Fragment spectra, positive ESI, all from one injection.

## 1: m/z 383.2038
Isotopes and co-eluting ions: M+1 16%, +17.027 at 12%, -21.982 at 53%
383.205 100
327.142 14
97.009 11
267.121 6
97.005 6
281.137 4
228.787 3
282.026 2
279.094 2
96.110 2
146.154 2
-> Likely Tributyl citrate, CCCCOC(=O)CC(O)(CC(=O)OCCCC)C(=O)OCCCC or a close isomer (C18H32O7, [M+Na]+). Class: Carboxylic acids and derivatives. Eluted at 637 s. Collision energy 27.5.
Peaks:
  267.121 C12H20NaO5+
  281.137 C13H22NaO5+
  327.142 C14H24NaO7+ (loss of C4H8)
  383.205 C18H32NaO7+ precursor
Possible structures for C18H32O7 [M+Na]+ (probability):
  Tributyl citrate, CCCCOC(=O)CC(O)(CC(=O)OCCCC)C(=O)OCCCC: 0.39
  tris(2-methylpropyl) 2-hydroxypropane-1,2,3-tricarboxylate, CC(C)COC(=O)CC(O)(CC(=O)OCC(C)C)C(=O)OCC(C)C: 0.07
  other: 0.54

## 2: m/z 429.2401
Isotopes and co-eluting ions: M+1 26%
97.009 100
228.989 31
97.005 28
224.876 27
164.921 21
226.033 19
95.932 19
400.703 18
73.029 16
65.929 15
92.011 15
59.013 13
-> Small ions: 73.029 C3H5O2+, 59.013 C2H3O2+. Eluted at 637 s. Collision energy 27.5.

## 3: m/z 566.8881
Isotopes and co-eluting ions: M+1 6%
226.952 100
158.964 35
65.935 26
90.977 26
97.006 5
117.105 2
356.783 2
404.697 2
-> Likely inorganic or metal-containing ion. Eluted at 640 s. Collision energy 27.5.

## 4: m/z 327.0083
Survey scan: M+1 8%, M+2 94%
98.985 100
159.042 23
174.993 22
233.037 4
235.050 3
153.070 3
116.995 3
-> Best ion formula, uncertain: C9H19Cl3O4P+. Eluted at 641 s. Collision energy 27.5.

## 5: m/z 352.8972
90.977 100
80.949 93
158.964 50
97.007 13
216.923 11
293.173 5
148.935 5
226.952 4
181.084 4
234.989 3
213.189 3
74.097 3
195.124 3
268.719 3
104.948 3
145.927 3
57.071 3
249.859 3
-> Likely inorganic or metal-containing ion. Eluted at 639 s. Collision energy 27.5.

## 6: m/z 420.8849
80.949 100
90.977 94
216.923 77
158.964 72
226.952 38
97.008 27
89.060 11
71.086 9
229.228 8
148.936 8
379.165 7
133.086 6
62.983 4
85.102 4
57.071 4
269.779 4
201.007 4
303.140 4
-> Likely inorganic or metal-containing ion. Eluted at 640 s. Collision energy 27.5.

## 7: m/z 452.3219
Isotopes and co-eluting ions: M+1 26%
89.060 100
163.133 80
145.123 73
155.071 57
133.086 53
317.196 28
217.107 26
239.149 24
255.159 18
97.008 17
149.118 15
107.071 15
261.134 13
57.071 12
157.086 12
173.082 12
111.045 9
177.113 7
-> Likely Bis[2-(2-butoxyethoxy)ethyl] hexandioate, CCCCOCCOCCOC(=O)CCCCC(=O)OCCOCCOCCCC (C22H42O8, [M+NH4]+). Eluted at 637 s. Collision energy 27.5.
Peaks:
  57.071 C4H9+
  89.060 C4H9O2+
  107.071 C4H11O3+
  111.045 C6H7O2+
  133.086 C6H13O3+
  145.123 C8H17O2+
  149.118 C7H17O3+
  155.071 C8H11O3+
  157.086 C8H13O3+
  163.133 C8H19O3+
  173.082 C8H13O4+
  177.113 C8H17O4+
  217.107 C10H17O5+
  239.149 C10H23O6+
Possible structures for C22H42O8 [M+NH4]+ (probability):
  Bis[2-(2-butoxyethoxy)ethyl] hexandioate, CCCCOCCOCCOC(=O)CCCCC(=O)OCCOCCOCCCC: 0.72
  other: 0.28

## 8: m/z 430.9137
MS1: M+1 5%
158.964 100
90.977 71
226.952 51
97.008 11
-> Likely salt cluster ion: C6H6O12Na7+. Eluted at 636 s. Collision energy 27.5.

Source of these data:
Organism: Homo sapiens
Acquired on: Thermo Q Exactive Orbitrap
Preparation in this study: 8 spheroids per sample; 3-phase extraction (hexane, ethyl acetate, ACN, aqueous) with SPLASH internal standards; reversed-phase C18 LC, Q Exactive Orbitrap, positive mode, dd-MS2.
Material: Adipocyte spheroids
Treatment: adipogenic differentiation cocktail
Method: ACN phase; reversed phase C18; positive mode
Time: day 6
Strain: TERT-hWA
Extract: ACN phase
Data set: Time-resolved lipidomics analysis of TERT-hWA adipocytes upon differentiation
